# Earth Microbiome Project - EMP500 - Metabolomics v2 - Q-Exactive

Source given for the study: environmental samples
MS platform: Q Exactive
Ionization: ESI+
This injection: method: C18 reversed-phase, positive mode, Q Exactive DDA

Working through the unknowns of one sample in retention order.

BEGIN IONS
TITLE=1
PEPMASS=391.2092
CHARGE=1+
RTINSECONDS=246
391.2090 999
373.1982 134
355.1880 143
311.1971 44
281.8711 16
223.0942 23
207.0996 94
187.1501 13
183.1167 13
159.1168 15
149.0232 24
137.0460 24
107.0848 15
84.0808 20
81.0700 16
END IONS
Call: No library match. Ranked ion formulas (unconfirmed): C18H27N6O4+ (86% of fragment height). Losses from the precursor: H2O to 373.1982, 2 H2O to 355.1880. Low-mass fragments fit 159.1168 C12H15+, 137.0460 C5H5N4O+, 84.0808 C5H10N+, 81.0700 C6H9+.

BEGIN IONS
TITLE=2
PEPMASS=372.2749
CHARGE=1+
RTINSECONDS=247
294.2427 999 C18H32NO2+ (loss of C2H6O3)
293.1925 122
277.2160 342 C18H29O2+ (loss of C2H9NO3)
276.2318 120 C18H30NO+ (loss of C2H8O4)
189.1120 446 C9H17O4+ (loss of C11H21NO)
161.1325 160 C12H17+
135.1167 98
133.1011 117
125.0961 539 C8H13O+
121.1010 90
109.1012 88 C8H13+
107.0854 191 C8H11+
99.0804 426 C6H11O+
97.1012 421 C7H13+
95.0855 139 C7H11+
93.0700 168 C7H9+
83.0856 183 C6H11+
81.0700 213 C6H9+
79.0544 114 C6H7+
71.0858 411 C5H11+
67.0546 158 C5H7+
55.0547 141 C4H7+
END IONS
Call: Ion C20H38NO5+, likely [M+H]+ of C20H37NO5; structure open. Confidence 0.78.

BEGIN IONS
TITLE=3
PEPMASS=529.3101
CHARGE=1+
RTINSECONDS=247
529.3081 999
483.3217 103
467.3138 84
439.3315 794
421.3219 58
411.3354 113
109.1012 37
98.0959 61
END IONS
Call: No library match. Ranked ion formulas (unconfirmed): C30H45N2O4S+ (82% of fragment height). Low-mass fragments fit 98.0959 C6H12N+.

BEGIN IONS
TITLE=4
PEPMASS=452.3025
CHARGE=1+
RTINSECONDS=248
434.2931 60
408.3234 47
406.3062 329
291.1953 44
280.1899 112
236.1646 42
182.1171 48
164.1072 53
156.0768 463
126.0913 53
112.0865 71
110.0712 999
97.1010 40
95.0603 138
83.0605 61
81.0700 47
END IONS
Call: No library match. Formula: undetermined. Low-mass fragments fit 164.1072 C10H14NO+, 156.0768 C6H10N3O2+, 126.0913 C7H12NO+, 112.0865 C5H10N3+, 110.0712 C5H8N3+, 95.0603 C5H7N2+, 83.0605 C4H7N2+.

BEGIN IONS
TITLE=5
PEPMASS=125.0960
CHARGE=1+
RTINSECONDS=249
125.0961 999 C8H13O+ precursor
107.0855 175 C8H11+ (loss of H2O)
97.1012 303 C7H13+ (loss of CO)
91.0542 30 C7H7+ (loss of CH6O)
84.9597 112
83.0856 84 C6H11+ (loss of C2H2O)
83.0492 101 C5H7O+ (loss of C3H6)
81.0700 302 C6H9+ (loss of C2H4O)
79.0544 174 C6H7+ (loss of C2H6O)
69.0702 146 C5H9+ (loss of C3H4O)
69.0338 56 C4H5O+ (loss of C4H8)
67.0546 101 C5H7+ (loss of C3H6O)
55.0547 646 C4H7+ (loss of C4H6O)
55.0184 97 C3H3O+ (loss of C5H10)
END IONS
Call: Ion C8H13O+, likely [M+H]+ of C8H12O; structure open. Confidence 0.79.

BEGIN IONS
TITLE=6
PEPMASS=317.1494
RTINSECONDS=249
317.1498 92 C17H21N2O4+ precursor
299.2370 185
285.1233 999 C16H17N2O3+ (loss of CH4O)
281.2262 95
271.2058 79
257.1284 915 C15H17N2O2+ (loss of C2H4O2)
253.1950 79
243.1127 169 C14H15N2O2+ (loss of C3H6O2)
229.1336 160 C14H17N2O+ (loss of C3H4O3)
212.1068 67 C14H14NO+ (loss of C3H7NO3)
193.1222 57 C12H17O2+ (loss of C5H4N2O2)
157.1015 51 C12H13+ (loss of C5H8N2O4)
147.1169 97
145.1011 64 C11H13+ (loss of C6H8N2O4)
131.0853 49 C10H11+ (loss of C7H10N2O4)
121.1012 70
119.0855 59 C9H11+ (loss of C8H10N2O4)
109.1011 55 C8H13+
107.0855 72 C8H11+
95.0855 82 C7H11+
93.0699 51 C7H9+
81.0700 76 C6H9+
END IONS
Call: Best ion formula, uncertain: C17H21N2O4+. Confidence 0.70.

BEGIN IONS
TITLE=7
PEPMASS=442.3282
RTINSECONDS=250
442.3309 999 C26H45NNaO3+ precursor
293.2119 276
275.2010 66 C18H27O2+ (loss of C8H18NNaO)
256.2016 66
239.1755 136
211.1326 717 C12H19O3+
193.1220 374 C12H17O2+
175.1115 92 C12H15O+
173.1171 119 C9H17O3+
139.1119 223 C9H15O+
132.1131 322
115.0865 334
111.0806 65 C7H11O+
109.1011 125 C8H13+
98.0601 93 C5H8NO+
95.0855 63 C7H11+
95.0490 98 C6H7O+
83.0857 130 C6H11+
81.0700 65 C6H9+
81.0337 151 C5H5O+
72.0810 97 C4H10N+
70.0654 92 C4H8N+
END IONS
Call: Best ion formula, uncertain: C26H45NNaO3+. Another ion of the same compound would help confirm this. Confidence 0.57.

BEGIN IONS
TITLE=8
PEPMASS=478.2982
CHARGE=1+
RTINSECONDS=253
478.2985 491 C27H44NO4S+ precursor
398.3416 363 C27H44NO+ (loss of SO3)
380.3310 999 C27H42N+ (loss of H2O4S)
END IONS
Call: Best ion formula, uncertain: C27H44NO4S+. Confidence 0.56.

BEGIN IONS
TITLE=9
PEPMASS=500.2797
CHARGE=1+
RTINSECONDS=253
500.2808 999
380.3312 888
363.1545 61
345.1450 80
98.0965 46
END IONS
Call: Ion formula C27H43NNaO4S+; adduct and structure open. Another ion of the same compound would help confirm this.

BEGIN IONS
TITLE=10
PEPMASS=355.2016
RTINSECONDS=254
355.2015 999 C21H27N2O3+ precursor
337.2539 86
319.2449 41
311.2116 84 C20H27N2O+ (loss of CO2)
309.1953 110 C20H25N2O+ (loss of CH2O2)
295.2461 624
294.2427 77
293.2314 42
278.2200 120
277.2366 157
267.1490 54 C17H19N2O+ (loss of C4H8O2)
260.2087 46
191.1178 676 C11H15N2O+ (loss of C10H12O2)
173.1070 38 C11H13N2+ (loss of C10H14O3)
147.0916 236 C9H11N2+
119.0854 48 C9H11+
107.0855 37 C8H11+
105.0698 48 C8H9+
93.0699 48 C7H9+
79.0543 54 C6H7+
71.0858 37 C5H11+
67.0546 35 C5H7+
END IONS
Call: Ion formula C21H27N2O3+; adduct and structure open. This scan alone may not settle the call. Confidence 0.91.

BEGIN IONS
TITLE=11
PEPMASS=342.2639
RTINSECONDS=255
342.2646 440 C19H36NO4+ precursor
324.2537 155 C19H34NO3+ (loss of H2O)
293.2114 80 C18H29O3+ (loss of CH7NO)
242.1752 92 C13H24NO3+ (loss of C6H12O)
228.1598 218 C12H22NO3+ (loss of C7H14O)
211.1328 363 C12H19O3+ (loss of C7H17NO)
210.1487 366 C12H20NO2+ (loss of C7H16O2)
193.1224 137
177.0545 459
156.1383 999 C9H18NO+ (loss of C10H18O3)
154.1587 77 C10H20N+ (loss of C9H16O4)
145.0284 145
142.1227 431 C8H16NO+
128.1436 128 C8H18N+
125.0962 204 C8H13O+
107.0855 82 C8H11+
99.0803 83 C6H11O+
97.1011 151 C7H13+
83.0856 89 C6H11+
81.0701 76 C6H9+
71.0859 66 C5H11+
58.0656 308 C3H8N+
END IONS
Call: Best ion formula, uncertain: C19H36NO4+. Confidence 0.82.

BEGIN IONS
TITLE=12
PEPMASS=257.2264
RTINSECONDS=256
257.2263 999 C19H29+ precursor
248.1556 92
234.1582 224
217.1645 73
211.1643 390
205.1643 403
201.1636 62 C15H21+ (loss of C4H8)
191.1666 77
175.1481 222 C13H19+ (loss of C6H10)
161.1325 218 C12H17+ (loss of C7H12)
149.1325 119 C11H17+ (loss of C8H12)
147.1168 227
135.1168 140
133.1011 60
121.1011 87
109.1012 128 C8H13+ (loss of C11H16)
107.0855 68 C8H11+ (loss of C11H18)
95.0855 137 C7H11+ (loss of C12H18)
93.0699 50 C7H9+ (loss of C12H20)
86.9899 53
81.0700 93 C6H9+ (loss of C13H20)
58.9954 66
END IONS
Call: Ion C19H29+, likely [M+H-2H2O]+ of C19H32O2; structure open. Confidence 0.71.
Ranked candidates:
  0.11 Androstane-3,17-diol, CC12CCC3C(CCC4CC(O)CCC43C)C1CCC2O as [M+H-2H2O]+
  0.08 Androstenol, CC12C=CCC1C1CCC3CC(O)CCC3(C)C1CC2 as [M+H-H2O]+
  0.06 CC12CCC3C(CCC4CCC(O)CC43C)C1CCC2O as [M+H-2H2O]+
  0.05 CC12CCCC=C1CCC1C2CCC2(C)C(O)CCC12 as [M+H-H2O]+
  0.04 CC12CCCC1C1CCC3CC(O)CCC3(C)C1CC2O as [M+H-2H2O]+
  0.66 other

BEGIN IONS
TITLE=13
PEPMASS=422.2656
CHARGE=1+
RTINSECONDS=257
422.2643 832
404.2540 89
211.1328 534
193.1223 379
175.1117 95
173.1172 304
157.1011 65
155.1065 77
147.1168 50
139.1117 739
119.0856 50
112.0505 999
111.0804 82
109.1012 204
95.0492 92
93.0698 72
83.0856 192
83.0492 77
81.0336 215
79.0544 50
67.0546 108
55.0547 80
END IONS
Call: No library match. Ranked ion formulas (unconfirmed): C22H36N3O5+ (100% of fragment height). The first would be C22H35N3O5 as [M+H]+. Under C22H36N3O5+: fragment formulas: 404.2540 C22H34N3O4+, 211.1328 C12H19O3+, 193.1223 C12H17O2+, 175.1117 C12H15O+, 173.1172 C9H17O3+, 157.1011 C12H13+, 155.1065 C9H15O2+, 139.1117 C9H15O+, 119.0856 C9H11+, 112.0505 C4H6N3O+, 111.0804 C7H11O+, 109.1012 C8H13+, 95.0492 C6H7O+, 93.0698 C7H9+, 83.0856 C6H11+, 83.0492 C5H7O+, 81.0336 C5H5O+, 79.0544 C6H7+, 67.0546 C5H7+, 55.0547 C4H7+.

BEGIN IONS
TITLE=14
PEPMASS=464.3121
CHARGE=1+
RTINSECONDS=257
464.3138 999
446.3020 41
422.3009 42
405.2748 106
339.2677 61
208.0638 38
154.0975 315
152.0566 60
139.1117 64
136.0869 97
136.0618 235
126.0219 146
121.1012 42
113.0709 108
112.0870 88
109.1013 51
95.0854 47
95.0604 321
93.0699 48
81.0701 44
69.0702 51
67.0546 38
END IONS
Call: Best ion formula, uncertain: C28H43NNaO3+. Another ion of the same compound would help confirm this.

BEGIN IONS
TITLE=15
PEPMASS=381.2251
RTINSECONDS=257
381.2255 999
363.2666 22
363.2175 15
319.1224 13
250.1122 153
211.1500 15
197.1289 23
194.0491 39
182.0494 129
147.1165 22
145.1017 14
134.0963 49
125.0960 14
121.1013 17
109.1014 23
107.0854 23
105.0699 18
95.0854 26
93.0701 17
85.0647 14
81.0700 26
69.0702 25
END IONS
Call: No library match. Formula: undetermined. Low-mass fragments fit 134.0963 C9H12N+, 125.0960 C8H13O+, 109.1014 C8H13+, 107.0854 C8H11+, 105.0699 C8H9+, 95.0854 C7H11+, 93.0701 C7H9+, 85.0647 C5H9O+, 81.0700 C6H9+, 69.0702 C5H9+.
